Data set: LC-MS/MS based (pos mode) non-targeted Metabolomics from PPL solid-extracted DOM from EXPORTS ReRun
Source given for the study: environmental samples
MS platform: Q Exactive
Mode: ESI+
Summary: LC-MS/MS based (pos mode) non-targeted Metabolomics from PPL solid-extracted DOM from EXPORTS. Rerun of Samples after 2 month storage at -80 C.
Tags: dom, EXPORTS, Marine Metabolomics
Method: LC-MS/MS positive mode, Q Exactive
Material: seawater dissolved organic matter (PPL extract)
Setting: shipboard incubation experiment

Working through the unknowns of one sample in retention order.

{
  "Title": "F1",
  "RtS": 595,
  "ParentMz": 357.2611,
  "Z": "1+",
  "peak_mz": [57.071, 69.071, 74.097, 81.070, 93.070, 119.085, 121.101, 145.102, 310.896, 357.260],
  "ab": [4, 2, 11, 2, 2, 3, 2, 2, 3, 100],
  "assignment": ["C4H9+", "C5H9+", "", "C6H9+", "C7H9+", "C9H11+", "C9H13+", "C11H13+", "", "C18H38NaO5+ (precursor)"]
}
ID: The ion is C18H38NaO5+. Class: Organooxygen compounds. Another ion of the same compound would help confirm this.

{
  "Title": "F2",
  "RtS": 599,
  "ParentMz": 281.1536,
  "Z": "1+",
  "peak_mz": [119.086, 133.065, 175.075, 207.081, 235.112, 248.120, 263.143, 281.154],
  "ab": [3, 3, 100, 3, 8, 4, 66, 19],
  "assignment": ["", "", "C11H11O2+", "", "C17H15O+", "", "C19H19O+", "C19H21O2+ (precursor)"]
}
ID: Likely formula C19H20O2 ([M+H]+, ion C19H21O2+).

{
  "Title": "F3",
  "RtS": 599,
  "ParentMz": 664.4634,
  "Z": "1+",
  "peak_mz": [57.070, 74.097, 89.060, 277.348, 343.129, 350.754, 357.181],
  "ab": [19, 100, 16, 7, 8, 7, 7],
  "assignment": ["C4H9+", "", "C4H9O2+", "", "", "", ""]
}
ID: The ion is C34H66NO11+. This scan alone may not settle the call.

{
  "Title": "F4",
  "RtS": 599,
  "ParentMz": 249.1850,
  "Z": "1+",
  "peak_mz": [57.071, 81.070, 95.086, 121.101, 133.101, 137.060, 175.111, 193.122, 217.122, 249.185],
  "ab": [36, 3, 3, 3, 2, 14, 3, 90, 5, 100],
  "assignment": ["C4H9+", "", "", "", "", "C8H9O2+", "", "C12H17O2+", "", "C16H25O2+ (precursor)"]
}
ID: Tentatively 3',5'-Bis(tert-butyl)-4'-hydroxyacetophenone, CC(=O)c1cc(C(C)(C)C)c(O)c(C(C)(C)C)c1 (C16H24O2, [M+H]+).
Possible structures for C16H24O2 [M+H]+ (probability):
  3',5'-Bis(tert-butyl)-4'-hydroxyacetophenone, CC(=O)c1cc(C(C)(C)C)c(O)c(C(C)(C)C)c1, p=63%
  other, p=37%

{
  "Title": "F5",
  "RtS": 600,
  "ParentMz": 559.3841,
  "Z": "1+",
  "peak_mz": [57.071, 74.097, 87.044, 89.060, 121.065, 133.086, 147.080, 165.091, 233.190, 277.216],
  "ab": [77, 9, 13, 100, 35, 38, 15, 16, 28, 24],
  "assignment": ["C4H9+", "", "C4H7O2+", "C4H9O2+", "C8H9O+", "C6H13O3+", "C10H11O+", "C10H13O2+", "C16H25O+", ""]
}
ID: [M+H]+ of C30H54O9, probably Anapoe-X-114, CC(C)(C)CC(C)(C)c1ccc(OCCOCCOCCOCCOCCOCCOCCOCCO)cc1.
Possible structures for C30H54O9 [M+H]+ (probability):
  Anapoe-X-114, CC(C)(C)CC(C)(C)c1ccc(OCCOCCOCCOCCOCCOCCOCCOCCO)cc1, p=70%
  other, p=30%

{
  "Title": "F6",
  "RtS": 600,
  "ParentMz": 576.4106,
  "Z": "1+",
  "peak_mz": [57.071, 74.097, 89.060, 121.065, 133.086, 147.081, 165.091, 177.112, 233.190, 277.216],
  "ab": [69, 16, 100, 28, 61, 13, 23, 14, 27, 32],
  "assignment": ["C4H9+", "", "C4H9O2+", "C8H9O+", "C6H13O3+", "C10H11O+", "C10H13O2+", "C8H17O4+", "C16H25O+", "C18H29O2+"]
}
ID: Tentatively Anapoe-X-114, CC(C)(C)CC(C)(C)c1ccc(OCCOCCOCCOCCOCCOCCOCCOCCO)cc1 (C30H54O9, [M+NH4]+).
Possible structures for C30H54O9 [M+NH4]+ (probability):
  Anapoe-X-114, CC(C)(C)CC(C)(C)c1ccc(OCCOCCOCCOCCOCCOCCOCCOCCO)cc1, p=53%
  CCCCCCCCc1ccc(OCCOCCOCCOCCOCCOCCOCCOCCO)cc1, p=11%
  other, p=36%

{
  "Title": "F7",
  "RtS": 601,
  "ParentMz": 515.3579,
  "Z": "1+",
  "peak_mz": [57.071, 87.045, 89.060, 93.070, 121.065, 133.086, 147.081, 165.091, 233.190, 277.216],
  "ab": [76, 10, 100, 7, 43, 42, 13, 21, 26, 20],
  "assignment": ["C4H9+", "C4H7O2+", "", "C7H9+", "C8H9O+", "", "C10H11O+", "C10H13O2+", "C16H25O+", "C18H29O2+"]
}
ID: [M+H]+ of C28H50O8, probably CC(C)(C)CC(C)(C)c1ccc(OCCOCCOCCOCCOCCOCCOCCO)cc1. Class: Benzene and substituted derivatives.
Possible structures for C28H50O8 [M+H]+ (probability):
  CC(C)(C)CC(C)(C)c1ccc(OCCOCCOCCOCCOCCOCCOCCO)cc1, p=72%
  other, p=28%

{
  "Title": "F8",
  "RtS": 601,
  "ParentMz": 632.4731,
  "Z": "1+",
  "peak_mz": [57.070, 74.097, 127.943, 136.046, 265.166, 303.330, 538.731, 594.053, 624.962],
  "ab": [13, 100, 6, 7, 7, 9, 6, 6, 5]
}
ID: By mass alone: 74.097 C4H12N+, 57.070 C4H9+. Formula candidates: C34H66NO9+ (43% of fragment height). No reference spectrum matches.

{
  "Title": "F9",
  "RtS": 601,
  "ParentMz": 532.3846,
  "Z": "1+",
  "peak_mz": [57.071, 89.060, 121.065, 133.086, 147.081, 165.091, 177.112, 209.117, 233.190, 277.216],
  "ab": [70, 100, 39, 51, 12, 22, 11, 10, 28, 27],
  "assignment": ["C4H9+", "", "C8H9O+", "", "C10H11O+", "C10H13O2+", "", "C12H17O3+", "C16H25O+", "C18H29O2+"]
}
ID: [M+NH4]+ of C28H50O8, probably CC(C)(C)CC(C)(C)c1ccc(OCCOCCOCCOCCOCCOCCOCCO)cc1.
Possible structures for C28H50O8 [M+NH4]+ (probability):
  CC(C)(C)CC(C)(C)c1ccc(OCCOCCOCCOCCOCCOCCOCCO)cc1, p=78%
  other, p=22%

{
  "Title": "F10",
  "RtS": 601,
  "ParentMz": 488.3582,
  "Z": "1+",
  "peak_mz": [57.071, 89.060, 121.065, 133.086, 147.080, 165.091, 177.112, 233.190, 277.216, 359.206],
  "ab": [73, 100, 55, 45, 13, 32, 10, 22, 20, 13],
  "assignment": ["C4H9+", "", "C8H9O+", "", "C10H11O+", "C10H13O2+", "", "C16H25O+", "", ""]
}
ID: [M+NH4]+ of C26H46O7, probably CC(C)(C)CC(C)(C)c1ccc(OCCOCCOCCOCCOCCOCCO)cc1.
Possible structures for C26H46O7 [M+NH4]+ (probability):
  CC(C)(C)CC(C)(C)c1ccc(OCCOCCOCCOCCOCCOCCO)cc1, p=78%
  other, p=22%

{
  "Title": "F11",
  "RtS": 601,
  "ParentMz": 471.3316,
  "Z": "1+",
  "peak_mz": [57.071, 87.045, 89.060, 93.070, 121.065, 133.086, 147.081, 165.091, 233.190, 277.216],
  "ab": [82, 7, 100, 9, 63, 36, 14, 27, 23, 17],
  "assignment": ["C4H9+", "C4H7O2+", "", "C7H9+", "C8H9O+", "", "C10H11O+", "C10H13O2+", "C16H25O+", "C18H29O2+"]
}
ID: [M+H]+ of C26H46O7, probably CC(C)(C)CC(C)(C)c1ccc(OCCOCCOCCOCCOCCOCCO)cc1. Class: Benzene and substituted derivatives.
Possible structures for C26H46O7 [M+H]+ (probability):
  CC(C)(C)CC(C)(C)c1ccc(OCCOCCOCCOCCOCCOCCO)cc1, p=77%
  other, p=23%

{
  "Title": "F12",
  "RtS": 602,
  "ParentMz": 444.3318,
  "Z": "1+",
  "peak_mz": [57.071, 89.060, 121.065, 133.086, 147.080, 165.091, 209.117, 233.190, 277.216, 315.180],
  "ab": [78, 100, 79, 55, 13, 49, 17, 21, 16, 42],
  "assignment": ["C4H9+", "", "C8H9O+", "", "C10H11O+", "C10H13O2+", "C12H17O3+", "C16H25O+", "", ""]
}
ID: [M+NH4]+ of C24H42O6, probably CC(C)(C)CC(C)(C)c1ccc(OCCOCCOCCOCCOCCO)cc1.
Possible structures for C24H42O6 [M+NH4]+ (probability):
  CC(C)(C)CC(C)(C)c1ccc(OCCOCCOCCOCCOCCO)cc1, p=77%
  other, p=23%

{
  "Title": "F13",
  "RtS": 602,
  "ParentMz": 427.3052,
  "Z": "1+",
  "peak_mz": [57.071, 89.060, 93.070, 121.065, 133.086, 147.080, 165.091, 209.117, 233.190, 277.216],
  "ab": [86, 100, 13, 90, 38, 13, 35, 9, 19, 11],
  "assignment": ["C4H9+", "", "C7H9+", "C8H9O+", "", "C10H11O+", "C10H13O2+", "C12H17O3+", "C16H25O+", "C18H29O2+"]
}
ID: Tentatively CC(C)(C)CC(C)(C)c1ccc(OCCOCCOCCOCCOCCO)cc1 (C24H42O6, [M+H]+). Class: Benzene and substituted derivatives.
Possible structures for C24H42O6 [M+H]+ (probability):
  CC(C)(C)CC(C)(C)c1ccc(OCCOCCOCCOCCOCCO)cc1, p=69%
  other, p=31%

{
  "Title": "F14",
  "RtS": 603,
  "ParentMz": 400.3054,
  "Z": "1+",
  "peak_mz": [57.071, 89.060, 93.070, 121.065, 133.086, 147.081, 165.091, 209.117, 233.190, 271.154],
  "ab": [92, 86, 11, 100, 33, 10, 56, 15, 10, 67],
  "assignment": ["C4H9+", "", "C7H9+", "C8H9O+", "", "C10H11O+", "C10H13O2+", "C12H17O3+", "", "C14H23O5+"]
}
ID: [M+NH4]+ of C22H38O5, probably Triton X-45(n=4), CC(C)(C)CC(C)(C)c1ccc(OCCOCCOCCOCCO)cc1. Class: Benzene and substituted derivatives.
Possible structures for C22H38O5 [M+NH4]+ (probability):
  Triton X-45(n=4), CC(C)(C)CC(C)(C)c1ccc(OCCOCCOCCOCCO)cc1, p=79%
  other, p=21%

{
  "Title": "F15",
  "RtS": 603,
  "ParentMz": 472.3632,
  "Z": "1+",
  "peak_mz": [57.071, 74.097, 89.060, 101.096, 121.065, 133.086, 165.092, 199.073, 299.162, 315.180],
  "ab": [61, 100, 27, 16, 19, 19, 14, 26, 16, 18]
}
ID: By mass alone: 165.092 C10H13O2+, 133.086 C6H13O3+, 121.065 C8H9O+, 101.096 C6H13O+, 89.060 C4H9O2+, 74.097 C4H12N+. Often a marker: 133.086 (polyethylene glycol unit), 89.060 (polyethylene glycol unit); isomers are possible. Formula: undetermined. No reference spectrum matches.

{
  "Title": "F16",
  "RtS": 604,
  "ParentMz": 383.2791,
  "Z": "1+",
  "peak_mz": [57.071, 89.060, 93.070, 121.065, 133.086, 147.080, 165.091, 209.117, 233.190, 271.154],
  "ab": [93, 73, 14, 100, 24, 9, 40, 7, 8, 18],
  "assignment": ["C4H9+", "", "C7H9+", "C8H9O+", "", "C10H11O+", "C10H13O2+", "C12H17O3+", "C16H25O+", "C14H23O5+"]
}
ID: [M+H]+ of C22H38O5, probably Triton X-45(n=4), CC(C)(C)CC(C)(C)c1ccc(OCCOCCOCCOCCO)cc1.
Possible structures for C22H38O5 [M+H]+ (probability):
  Triton X-45(n=4), CC(C)(C)CC(C)(C)c1ccc(OCCOCCOCCOCCO)cc1, p=77%
  other, p=23%

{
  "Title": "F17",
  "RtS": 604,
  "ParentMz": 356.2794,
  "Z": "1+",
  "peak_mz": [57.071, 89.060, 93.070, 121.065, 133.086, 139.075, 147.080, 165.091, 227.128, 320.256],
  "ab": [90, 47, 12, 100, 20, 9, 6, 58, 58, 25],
  "assignment": ["C4H9+", "", "C7H9+", "C8H9O+", "", "C8H11O2+", "C10H11O+", "C10H13O2+", "C12H19O4+", ""]
}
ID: [M+NH4]+ of C20H34O4, probably CC(C)(C)CC(C)(C)c1ccc(OCCOCCOCCO)cc1. Class: Benzene and substituted derivatives.
Possible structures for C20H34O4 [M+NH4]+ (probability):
  CC(C)(C)CC(C)(C)c1ccc(OCCOCCOCCO)cc1, p=72%
  other, p=28%

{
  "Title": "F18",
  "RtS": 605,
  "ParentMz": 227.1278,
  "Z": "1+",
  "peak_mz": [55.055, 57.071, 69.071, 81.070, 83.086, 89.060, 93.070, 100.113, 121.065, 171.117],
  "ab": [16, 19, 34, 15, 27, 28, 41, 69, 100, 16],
  "assignment": ["C4H7+", "C4H9+", "C5H9+", "C6H9+", "C6H11+", "C4H9O2+", "C7H9+", "", "C8H9O+", ""]
}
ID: Tentatively 2-[2-(2-phenoxyethoxy)ethoxy]ethanol, OCCOCCOCCOc1ccccc1 (C12H18O4, [M+H]+).
Possible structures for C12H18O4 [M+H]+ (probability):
  2-[2-(2-phenoxyethoxy)ethoxy]ethanol, OCCOCCOCCOc1ccccc1, p=59%
  other, p=41%

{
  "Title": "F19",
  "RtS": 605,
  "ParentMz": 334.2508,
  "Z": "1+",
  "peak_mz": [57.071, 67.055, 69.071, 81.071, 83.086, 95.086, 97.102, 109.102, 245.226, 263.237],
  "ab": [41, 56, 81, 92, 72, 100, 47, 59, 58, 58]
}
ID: By mass alone: 109.102 C8H13+, 97.102 C7H13+, 95.086 C7H11+, 83.086 C6H11+, 81.071 C6H9+, 69.071 C5H9+, 67.055 C5H7+, 57.071 C4H9+. Formula: undetermined. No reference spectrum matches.

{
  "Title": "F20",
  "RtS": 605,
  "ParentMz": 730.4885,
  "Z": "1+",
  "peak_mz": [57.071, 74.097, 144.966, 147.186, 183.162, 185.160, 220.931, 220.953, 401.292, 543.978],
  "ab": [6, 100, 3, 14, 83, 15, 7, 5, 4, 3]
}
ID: By mass alone: 74.097 C4H12N+, 57.071 C4H9+. Formula candidates: C42H68NO9+ (55% of fragment height). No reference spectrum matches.

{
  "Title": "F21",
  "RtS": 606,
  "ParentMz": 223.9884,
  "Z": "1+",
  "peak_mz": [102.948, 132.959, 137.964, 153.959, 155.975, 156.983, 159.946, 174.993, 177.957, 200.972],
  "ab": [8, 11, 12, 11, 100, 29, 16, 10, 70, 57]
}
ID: Likely inorganic or metal-containing ion.

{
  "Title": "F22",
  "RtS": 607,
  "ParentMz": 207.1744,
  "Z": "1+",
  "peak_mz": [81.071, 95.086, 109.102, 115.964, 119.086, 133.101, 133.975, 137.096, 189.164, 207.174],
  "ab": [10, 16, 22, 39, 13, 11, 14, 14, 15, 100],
  "assignment": ["C6H9+", "C7H11+", "C8H13+", "", "C9H11+", "C10H13+", "", "C9H13O+", "C14H21+", "C14H23O+ (precursor)"]
}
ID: Likely formula C14H22O ([M+H]+, ion C14H23O+).

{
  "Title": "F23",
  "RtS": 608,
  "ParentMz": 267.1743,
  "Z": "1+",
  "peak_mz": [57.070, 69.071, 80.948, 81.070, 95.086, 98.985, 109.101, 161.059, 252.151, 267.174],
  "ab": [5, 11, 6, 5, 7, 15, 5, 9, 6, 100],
  "assignment": ["C4H9+", "C5H9+", "", "C6H9+", "C7H11+", "", "C8H13+", "", "", "C19H23O+ (precursor)"]
}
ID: Best ion formula, uncertain: C19H23O+. The call may need more than this one scan.

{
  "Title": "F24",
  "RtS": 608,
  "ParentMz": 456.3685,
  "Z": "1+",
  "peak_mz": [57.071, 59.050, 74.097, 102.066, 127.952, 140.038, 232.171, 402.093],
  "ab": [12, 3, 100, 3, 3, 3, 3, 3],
  "assignment": ["C4H9+", "", "C4H12N+", "", "", "", "", ""]
}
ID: Best ion formula, uncertain: C26H50NO5+.

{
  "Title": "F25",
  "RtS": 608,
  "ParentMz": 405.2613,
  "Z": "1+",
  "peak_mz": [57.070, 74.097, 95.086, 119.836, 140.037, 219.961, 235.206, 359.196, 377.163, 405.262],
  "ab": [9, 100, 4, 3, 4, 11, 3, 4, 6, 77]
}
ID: Best ion formula, uncertain: C22H38NaO5+. Another ion of the same compound would help confirm this. Much of the strong signal is not assigned to this ion.

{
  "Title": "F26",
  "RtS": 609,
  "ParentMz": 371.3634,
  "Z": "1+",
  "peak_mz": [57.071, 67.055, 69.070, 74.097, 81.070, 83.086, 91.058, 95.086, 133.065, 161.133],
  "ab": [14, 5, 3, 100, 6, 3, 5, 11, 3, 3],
  "assignment": ["C4H9+", "C5H7+", "", "C4H12N+", "C6H9+", "", "", "C7H11+", "", ""]
}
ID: Best ion formula, uncertain: C22H47N2O2+.

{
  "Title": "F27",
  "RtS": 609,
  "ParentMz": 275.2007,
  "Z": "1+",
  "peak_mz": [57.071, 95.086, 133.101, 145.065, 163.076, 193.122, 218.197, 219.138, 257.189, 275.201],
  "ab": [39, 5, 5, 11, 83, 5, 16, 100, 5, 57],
  "assignment": ["C4H9+", "C7H11+", "C10H13+", "C10H9O+", "C10H11O2+", "C12H17O2+", "", "C14H19O2+", "", "C18H27O2+ (precursor)"]
}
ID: Likely formula C18H26O2 ([M+H]+, ion C18H27O2+).
Possible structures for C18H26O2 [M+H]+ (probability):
  4-(3,5-ditert-butyl-4-hydroxyphenyl)but-3-en-2-one, CC(=O)C=Cc1cc(C(C)(C)C)c(O)c(C(C)(C)C)c1, p=20%
  3-(3,5-ditert-butyl-4-hydroxyphenyl)-2-methylprop-2-enal, CC(C=O)=Cc1cc(C(C)(C)C)c(O)c(C(C)(C)C)c1, p=15%
  other, p=65%

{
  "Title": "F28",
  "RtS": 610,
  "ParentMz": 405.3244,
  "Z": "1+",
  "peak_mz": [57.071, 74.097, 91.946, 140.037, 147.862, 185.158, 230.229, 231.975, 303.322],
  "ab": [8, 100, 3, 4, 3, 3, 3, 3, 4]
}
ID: By mass alone: 74.097 C4H12N+, 57.071 C4H9+. Formula: undetermined. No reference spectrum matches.

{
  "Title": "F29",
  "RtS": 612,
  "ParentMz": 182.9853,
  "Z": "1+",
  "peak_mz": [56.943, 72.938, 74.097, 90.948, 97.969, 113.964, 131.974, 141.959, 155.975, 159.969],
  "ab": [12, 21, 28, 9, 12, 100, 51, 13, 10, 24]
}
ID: Likely inorganic or metal-containing ion.

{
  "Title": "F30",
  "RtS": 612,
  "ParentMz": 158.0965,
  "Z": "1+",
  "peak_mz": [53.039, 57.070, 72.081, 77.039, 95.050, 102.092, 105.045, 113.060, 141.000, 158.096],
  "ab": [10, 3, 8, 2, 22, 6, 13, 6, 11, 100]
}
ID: By mass alone: 77.039 C6H5+. Formula: undetermined. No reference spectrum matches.

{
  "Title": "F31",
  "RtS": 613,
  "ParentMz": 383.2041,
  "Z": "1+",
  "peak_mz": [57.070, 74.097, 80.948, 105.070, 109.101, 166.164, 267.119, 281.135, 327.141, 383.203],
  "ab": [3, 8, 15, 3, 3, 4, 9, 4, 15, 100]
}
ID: By mass alone: 105.070 C8H9+, 74.097 C4H12N+, 57.070 C4H9+. Formula: undetermined. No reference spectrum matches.

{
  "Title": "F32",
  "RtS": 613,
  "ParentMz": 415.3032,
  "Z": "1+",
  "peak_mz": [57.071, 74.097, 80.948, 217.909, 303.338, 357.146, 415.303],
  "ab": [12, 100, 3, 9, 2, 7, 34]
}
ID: The ion is C21H44NaO6+. Another ion of the same compound would help confirm this. Much of the strong signal is not assigned to this ion.

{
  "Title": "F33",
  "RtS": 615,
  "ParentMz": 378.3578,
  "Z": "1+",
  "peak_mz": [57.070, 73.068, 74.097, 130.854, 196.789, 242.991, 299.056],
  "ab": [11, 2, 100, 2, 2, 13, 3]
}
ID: By mass alone: 74.097 C4H12N+, 57.070 C4H9+. Formula: undetermined. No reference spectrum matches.

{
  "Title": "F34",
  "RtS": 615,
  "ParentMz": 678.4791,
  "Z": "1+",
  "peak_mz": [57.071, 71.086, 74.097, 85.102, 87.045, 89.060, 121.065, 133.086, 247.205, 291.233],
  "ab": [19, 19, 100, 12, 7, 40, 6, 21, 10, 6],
  "assignment": ["C4H9+", "C5H11+", "", "C6H13+", "C4H7O2+", "C4H9O2+", "C8H9O+", "C6H13O3+", "", "C19H31O2+"]
}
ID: Best ion formula, uncertain: C35H68NO11+.
